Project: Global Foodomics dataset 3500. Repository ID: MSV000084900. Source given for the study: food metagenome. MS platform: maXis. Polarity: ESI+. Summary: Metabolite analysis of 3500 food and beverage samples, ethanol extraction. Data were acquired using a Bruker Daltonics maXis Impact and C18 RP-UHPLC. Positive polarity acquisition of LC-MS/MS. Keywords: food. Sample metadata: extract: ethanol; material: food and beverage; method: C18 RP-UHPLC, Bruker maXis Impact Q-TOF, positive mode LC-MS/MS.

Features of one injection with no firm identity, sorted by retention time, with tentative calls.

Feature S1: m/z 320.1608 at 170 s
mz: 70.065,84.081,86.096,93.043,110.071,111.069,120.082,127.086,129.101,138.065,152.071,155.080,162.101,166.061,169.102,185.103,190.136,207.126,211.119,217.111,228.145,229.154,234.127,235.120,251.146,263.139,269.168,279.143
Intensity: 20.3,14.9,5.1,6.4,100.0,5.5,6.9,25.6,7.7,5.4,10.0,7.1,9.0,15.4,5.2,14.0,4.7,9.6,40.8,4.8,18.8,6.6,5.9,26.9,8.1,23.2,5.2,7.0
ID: Best ion formula, uncertain: C13H26N3O4S+. A better scan would help confirm this. Estimated probability 0.53.

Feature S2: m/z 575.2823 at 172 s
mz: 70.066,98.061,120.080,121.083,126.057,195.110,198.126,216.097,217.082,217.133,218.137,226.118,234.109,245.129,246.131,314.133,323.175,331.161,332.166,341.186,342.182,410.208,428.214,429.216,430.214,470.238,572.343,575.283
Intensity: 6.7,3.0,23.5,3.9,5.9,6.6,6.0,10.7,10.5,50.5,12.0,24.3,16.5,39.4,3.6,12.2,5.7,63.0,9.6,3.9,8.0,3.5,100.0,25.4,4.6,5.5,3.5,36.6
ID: Peaks explained: 331.161 C13H23N4O6+, 245.129 C14H17N2O2+, 234.109 C8H16N3O5+, 226.118 C10H16N3O3+, 217.133 C13H17N2O+, 120.080 C8H10N+. [M+H]+ of C27H38N6O8; probably NC(=O)CCC(NC(=O)C1CCCN1C(=O)C1CCCN1C(=O)C(N)Cc1ccccc1)C(=O)NC(CO)C(=O)O or a near isomer. Class: Polypeptides. Estimated probability 0.76.
Chance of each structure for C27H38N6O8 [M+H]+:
NC(=O)CCC(NC(=O)C1CCCN1C(=O)C1CCCN1C(=O)C(N)Cc1ccccc1)C(=O)NC(CO)C(=O)O: 76%
not listed: 24%

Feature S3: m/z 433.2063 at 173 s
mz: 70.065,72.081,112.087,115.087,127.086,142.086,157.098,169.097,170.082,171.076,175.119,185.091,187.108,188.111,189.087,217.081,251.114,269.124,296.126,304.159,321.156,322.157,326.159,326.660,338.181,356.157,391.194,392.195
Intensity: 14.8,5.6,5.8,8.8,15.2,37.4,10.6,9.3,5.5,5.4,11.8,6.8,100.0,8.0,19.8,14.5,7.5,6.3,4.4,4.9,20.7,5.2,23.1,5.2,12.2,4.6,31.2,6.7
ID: Losses from the precursor: C2H2O to 391.194. Low-mass fragments fit 115.087 C5H11N2O+, 72.081 C4H10N+, 70.065 C4H8N+. Candidate ion formulas, none certain: C21H29N4O6+ (score 0.10, explains 96%). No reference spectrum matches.

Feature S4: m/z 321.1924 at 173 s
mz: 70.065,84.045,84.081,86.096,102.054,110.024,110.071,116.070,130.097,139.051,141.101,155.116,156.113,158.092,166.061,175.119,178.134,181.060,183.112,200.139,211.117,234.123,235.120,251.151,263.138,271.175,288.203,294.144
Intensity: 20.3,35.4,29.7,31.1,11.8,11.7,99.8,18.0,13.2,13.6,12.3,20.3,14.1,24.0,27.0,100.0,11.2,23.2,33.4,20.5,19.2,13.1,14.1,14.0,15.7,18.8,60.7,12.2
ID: Best ion formula, uncertain: C16H25N4O3+. A better scan would help confirm this. Estimated probability 0.58.
Chance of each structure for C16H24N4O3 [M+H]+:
CN=C(N)NCCCCNC(=O)C=Cc1ccc(O)c(OC)c1 (in silico): 11%
not listed: 89%

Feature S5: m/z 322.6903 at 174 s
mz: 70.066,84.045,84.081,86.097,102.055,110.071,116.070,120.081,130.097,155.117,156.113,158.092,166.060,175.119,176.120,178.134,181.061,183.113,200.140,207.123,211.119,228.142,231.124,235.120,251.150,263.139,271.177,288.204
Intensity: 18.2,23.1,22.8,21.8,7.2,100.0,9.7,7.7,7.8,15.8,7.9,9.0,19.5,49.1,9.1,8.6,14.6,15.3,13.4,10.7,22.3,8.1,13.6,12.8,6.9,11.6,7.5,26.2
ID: Low-mass fragments fit 86.097 C5H12N+, 84.081 C5H10N+, 84.045 C4H6NO+. Formula: undetermined. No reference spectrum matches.

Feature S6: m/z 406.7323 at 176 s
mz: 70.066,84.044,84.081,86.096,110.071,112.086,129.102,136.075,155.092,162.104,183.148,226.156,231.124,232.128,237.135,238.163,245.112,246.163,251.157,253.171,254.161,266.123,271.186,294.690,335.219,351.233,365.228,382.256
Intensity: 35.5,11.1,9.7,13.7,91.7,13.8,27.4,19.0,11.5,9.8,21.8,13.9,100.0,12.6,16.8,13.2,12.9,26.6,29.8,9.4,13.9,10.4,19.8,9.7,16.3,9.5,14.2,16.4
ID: Low-mass fragments fit 86.096 C5H12N+, 84.044 C4H6NO+, 70.066 C4H8N+. Formula: undetermined. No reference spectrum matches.

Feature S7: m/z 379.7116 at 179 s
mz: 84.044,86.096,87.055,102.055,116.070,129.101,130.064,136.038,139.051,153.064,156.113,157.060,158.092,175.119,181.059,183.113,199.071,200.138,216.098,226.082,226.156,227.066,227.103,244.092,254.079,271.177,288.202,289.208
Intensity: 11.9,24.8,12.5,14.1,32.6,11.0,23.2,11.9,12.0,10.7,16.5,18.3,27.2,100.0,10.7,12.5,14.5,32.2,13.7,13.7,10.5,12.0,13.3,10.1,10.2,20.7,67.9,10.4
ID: Low-mass fragments fit 130.064 C9H8N+, 116.070 C5H10NO2+, 86.096 C5H12N+. Formula: undetermined. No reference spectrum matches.

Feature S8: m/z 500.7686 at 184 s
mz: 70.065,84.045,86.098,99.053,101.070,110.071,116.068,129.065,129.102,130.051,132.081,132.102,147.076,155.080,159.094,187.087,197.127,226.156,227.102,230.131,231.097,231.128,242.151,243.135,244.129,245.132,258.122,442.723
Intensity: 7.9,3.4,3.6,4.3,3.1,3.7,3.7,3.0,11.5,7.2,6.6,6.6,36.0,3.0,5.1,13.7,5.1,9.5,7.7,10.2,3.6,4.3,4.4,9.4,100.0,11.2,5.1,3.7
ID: Low-mass fragments fit 132.102 C6H14NO2+, 132.081 C9H10N+, 70.065 C4H8N+. Formula: undetermined. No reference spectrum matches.

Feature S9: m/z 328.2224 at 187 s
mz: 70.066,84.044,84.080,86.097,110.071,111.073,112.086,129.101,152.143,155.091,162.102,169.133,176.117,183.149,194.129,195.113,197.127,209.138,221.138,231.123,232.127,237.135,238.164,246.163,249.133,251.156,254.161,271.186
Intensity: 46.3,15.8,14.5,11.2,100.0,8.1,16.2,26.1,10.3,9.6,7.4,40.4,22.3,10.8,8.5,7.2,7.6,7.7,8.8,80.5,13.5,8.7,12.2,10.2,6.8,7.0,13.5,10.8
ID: [M+H]+ of C16H29N3O4; a weak lead is Ile-Pro-Val, CCC(C)C(N)C(=O)N1CCCC1C(=O)NC(C(=O)O)C(C)C or something close to it. A better scan would help confirm this. Estimated probability 0.51.
Chance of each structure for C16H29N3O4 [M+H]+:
Leu-Pro-Val, CC(C)CC(N)C(=O)N1CCCC1C(=O)NC(C(=O)O)C(C)C: 22%
Ile-Pro-Val, CCC(C)C(N)C(=O)N1CCCC1C(=O)NC(C(=O)O)C(C)C: 18%
not listed: 60%

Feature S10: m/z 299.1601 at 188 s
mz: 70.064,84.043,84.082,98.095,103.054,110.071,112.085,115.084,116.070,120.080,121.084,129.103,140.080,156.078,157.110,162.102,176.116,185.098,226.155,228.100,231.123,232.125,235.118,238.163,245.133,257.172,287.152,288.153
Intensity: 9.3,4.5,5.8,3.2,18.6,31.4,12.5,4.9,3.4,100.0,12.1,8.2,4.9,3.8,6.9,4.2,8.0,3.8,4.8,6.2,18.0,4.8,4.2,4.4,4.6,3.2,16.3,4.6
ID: Low-mass fragments fit 129.103 C6H13N2O+, 120.080 C8H10N+, 103.054 C8H7+. Formula: undetermined. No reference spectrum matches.

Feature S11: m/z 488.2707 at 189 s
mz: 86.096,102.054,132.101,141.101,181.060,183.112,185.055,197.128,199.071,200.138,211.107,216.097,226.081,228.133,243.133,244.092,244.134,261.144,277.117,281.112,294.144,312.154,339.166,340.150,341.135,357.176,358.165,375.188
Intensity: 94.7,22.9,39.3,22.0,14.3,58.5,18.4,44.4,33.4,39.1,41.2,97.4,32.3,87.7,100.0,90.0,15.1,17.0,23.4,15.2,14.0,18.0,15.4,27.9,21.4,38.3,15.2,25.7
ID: Assigned ions: 243.133 C11H19N2O4+, 216.097 C8H14N3O4+, 86.096 C5H12N+. C21H38N5O8+; most likely C21H37N5O8 as [M+H]+. No structure assigned. Estimated probability 0.74.

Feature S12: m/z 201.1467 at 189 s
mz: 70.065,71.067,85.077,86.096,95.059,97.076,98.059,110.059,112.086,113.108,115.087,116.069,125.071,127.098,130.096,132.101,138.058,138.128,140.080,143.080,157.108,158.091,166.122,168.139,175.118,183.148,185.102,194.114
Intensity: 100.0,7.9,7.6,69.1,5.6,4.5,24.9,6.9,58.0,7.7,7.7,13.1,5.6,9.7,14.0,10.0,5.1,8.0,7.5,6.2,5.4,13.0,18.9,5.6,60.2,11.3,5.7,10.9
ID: Low-mass fragments fit 138.128 C9H16N+, 130.096 C5H12N3O+, 112.086 C5H10N3+. Formula: undetermined. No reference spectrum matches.

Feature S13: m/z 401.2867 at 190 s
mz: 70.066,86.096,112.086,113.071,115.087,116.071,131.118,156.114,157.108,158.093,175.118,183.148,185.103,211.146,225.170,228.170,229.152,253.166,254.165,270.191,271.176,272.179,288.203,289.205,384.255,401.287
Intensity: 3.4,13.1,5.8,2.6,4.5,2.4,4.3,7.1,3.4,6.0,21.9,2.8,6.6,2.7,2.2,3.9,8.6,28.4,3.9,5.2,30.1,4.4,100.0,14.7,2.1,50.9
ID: Peaks explained: 288.203 C12H26N5O3+, 271.176 C12H23N4O3+, 253.166 C12H21N4O2+, 175.118 C6H15N4O2+. [M+H]+ of C18H36N6O4; probably leucylisoleucylarginine, CCC(C)C(NC(=O)C(N)CC(C)C)C(=O)NC(CCCN=C(N)N)C(=O)O or a near isomer. Class: Polypeptides. Estimated probability 0.75.

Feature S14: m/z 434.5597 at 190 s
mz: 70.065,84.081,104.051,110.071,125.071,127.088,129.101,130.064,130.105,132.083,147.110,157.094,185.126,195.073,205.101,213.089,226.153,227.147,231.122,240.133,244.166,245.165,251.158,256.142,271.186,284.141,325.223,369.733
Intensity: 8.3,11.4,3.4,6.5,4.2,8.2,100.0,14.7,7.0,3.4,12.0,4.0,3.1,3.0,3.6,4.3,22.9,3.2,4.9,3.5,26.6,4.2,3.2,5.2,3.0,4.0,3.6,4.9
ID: Low-mass fragments fit 130.064 C9H8N+, 84.081 C5H10N+, 70.065 C4H8N+. Formula: undetermined. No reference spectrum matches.

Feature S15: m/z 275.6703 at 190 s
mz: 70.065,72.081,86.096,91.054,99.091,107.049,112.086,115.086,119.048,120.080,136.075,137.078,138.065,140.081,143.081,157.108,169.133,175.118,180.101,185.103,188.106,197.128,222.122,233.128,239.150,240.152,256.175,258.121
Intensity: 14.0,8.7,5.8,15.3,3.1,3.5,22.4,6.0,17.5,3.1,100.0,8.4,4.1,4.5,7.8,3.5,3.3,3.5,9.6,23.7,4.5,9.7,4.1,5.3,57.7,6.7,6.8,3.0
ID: Low-mass fragments fit 72.081 C4H10N+, 70.065 C4H8N+. Formula: undetermined. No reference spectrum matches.
